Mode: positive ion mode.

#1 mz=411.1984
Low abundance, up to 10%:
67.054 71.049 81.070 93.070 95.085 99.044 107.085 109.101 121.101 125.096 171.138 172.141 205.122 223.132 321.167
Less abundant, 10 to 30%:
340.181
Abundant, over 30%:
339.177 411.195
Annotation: By mass alone: 171.138 C10H19O2+, 125.096 C8H13O+, 121.101 C9H13+, 109.101 C8H13+, 107.085 C8H11+, 99.044 C5H7O2+, 95.085 C7H11+, 93.070 C7H9+, 81.070 C6H9+. Ranked ion formulas (unconfirmed): C25H31O3S+ (92% of fragment height); C19H32NaO8+ (86% of fragment height). Elutes at 5.4 min.

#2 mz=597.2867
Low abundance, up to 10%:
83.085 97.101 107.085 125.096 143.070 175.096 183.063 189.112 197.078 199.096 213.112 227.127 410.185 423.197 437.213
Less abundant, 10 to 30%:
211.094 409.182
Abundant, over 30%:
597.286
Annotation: Best ion formula, uncertain: C28H46NaO12+. Elutes at 5.4 min.
Peaks:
  597.286 = precursor
  437.213 = C21H34NaO8+
  423.197 = C20H32NaO8+
  409.182 = C19H30NaO8+
  227.127 = C12H19O4+
  213.112 = C11H17O4+
  211.094 = C9H16NaO4+
  199.096 = C10H15O4+
  197.078 = C8H14NaO4+
  189.112 = C9H17O4+
  183.063 = C7H12NaO4+
  175.096 = C8H15O4+
  143.070 = C7H11O3+
  125.096 = C8H13O+
  107.085 = C8H11+
  97.101 = C7H13+
  83.085 = C6H11+

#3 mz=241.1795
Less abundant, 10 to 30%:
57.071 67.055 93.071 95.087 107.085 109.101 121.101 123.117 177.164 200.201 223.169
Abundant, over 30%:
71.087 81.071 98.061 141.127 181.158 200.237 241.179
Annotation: Composition C14H25O3+; not identified further. A better scan would help confirm this. Elutes at 5.4 min.

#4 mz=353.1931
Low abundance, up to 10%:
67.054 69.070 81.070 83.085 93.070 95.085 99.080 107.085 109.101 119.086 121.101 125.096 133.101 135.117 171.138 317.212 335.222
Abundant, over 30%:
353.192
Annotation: Best ion formula, uncertain: C17H30NaO6+. This ion alone may not settle the call. Elutes at 5.4 min.
Peaks:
  353.192 = precursor
  171.138 = C10H19O2+
  135.117 = C10H15+
  133.101 = C10H13+
  125.096 = C8H13O+
  121.101 = C9H13+
  119.086 = C9H11+
  109.101 = C8H13+
  107.085 = C8H11+
  99.080 = C6H11O+
  95.085 = C7H11+
  93.070 = C7H9+
  83.085 = C6H11+
  81.070 = C6H9+
  69.070 = C5H9+
  67.054 = C5H7+

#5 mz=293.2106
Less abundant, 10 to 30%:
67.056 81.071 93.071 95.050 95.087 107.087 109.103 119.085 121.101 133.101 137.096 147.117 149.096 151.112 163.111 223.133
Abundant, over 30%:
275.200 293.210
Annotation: Ion C18H29O3+, likely [M+H]+ of C18H28O3; structure open. Elutes at 5.4 min.
Peaks:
  293.210 = precursor
  275.200 = C18H27O2+
  223.133 = C13H19O3+
  163.111 = C11H15O+
  151.112 = C10H15O+
  149.096 = C10H13O+
  147.117 = C11H15+
  137.096 = C9H13O+
  133.101 = C10H13+
  121.101 = C9H13+
  119.085 = C9H11+

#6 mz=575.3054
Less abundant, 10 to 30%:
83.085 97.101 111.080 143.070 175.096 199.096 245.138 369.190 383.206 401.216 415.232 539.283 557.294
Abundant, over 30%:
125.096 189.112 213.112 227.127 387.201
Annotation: Best ion formula, uncertain: C28H47O12+. Elutes at 5.4 min.
Peaks:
  557.294 = C28H45O11+
  539.283 = C28H43O10+
  415.232 = C21H35O8+
  401.216 = C20H33O8+
  387.201 = C19H31O8+
  383.206 = C20H31O7+
  369.190 = C19H29O7+
  245.138 = C12H21O5+
  227.127 = C12H19O4+
  213.112 = C11H17O4+
  199.096 = C10H15O4+
  189.112 = C9H17O4+
  175.096 = C8H15O4+
  143.070 = C7H11O3+
  125.096 = C8H13O+
  111.080 = C7H11O+
  97.101 = C7H13+
  83.085 = C6H11+

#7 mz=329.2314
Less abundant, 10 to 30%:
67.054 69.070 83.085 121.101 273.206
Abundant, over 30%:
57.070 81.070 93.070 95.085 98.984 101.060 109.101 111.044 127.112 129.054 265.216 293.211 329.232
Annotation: Composition C18H33O5+; not identified further. This ion alone may not settle the call. Elutes at 5.4 min.
Peaks:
  329.232 = precursor
  293.211 = C18H29O3+
  273.206 = C15H29O4+
  265.216 = C17H29O2+
  129.054 = C6H9O3+
  127.112 = C8H15O+
  121.101 = C9H13+
  111.044 = C6H7O2+
  109.101 = C8H13+
  101.060 = C5H9O2+
  95.085 = C7H11+
  93.070 = C7H9+
  83.085 = C6H11+
  81.070 = C6H9+
  69.070 = C5H9+
  67.054 = C5H7+
  57.070 = C4H9+

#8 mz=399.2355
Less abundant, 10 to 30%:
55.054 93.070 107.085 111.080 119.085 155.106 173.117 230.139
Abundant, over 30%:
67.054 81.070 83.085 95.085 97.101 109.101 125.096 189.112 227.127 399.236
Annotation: Best ion formula, uncertain: C21H35O7+. A better scan would help confirm this. Elutes at 5.4 min.
Peaks:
  399.236 = precursor
  227.127 = C12H19O4+
  189.112 = C9H17O4+
  173.117 = C9H17O3+
  155.106 = C9H15O2+
  125.096 = C8H13O+
  119.085 = C9H11+
  111.080 = C7H11O+
  109.101 = C8H13+
  107.085 = C8H11+
  97.101 = C7H13+
  95.085 = C7H11+
  93.070 = C7H9+
  83.085 = C6H11+
  81.070 = C6H9+
  67.054 = C5H7+
  55.054 = C4H7+

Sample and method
Source given for the study: built environment
MS platform: Q Exactive
Sample metadata: surface location: stair_handrail; material: metal surface swab; method: C18 positive ESI Q Exactive Plus; extract: 50% ethanol; setting: teaching building
Study: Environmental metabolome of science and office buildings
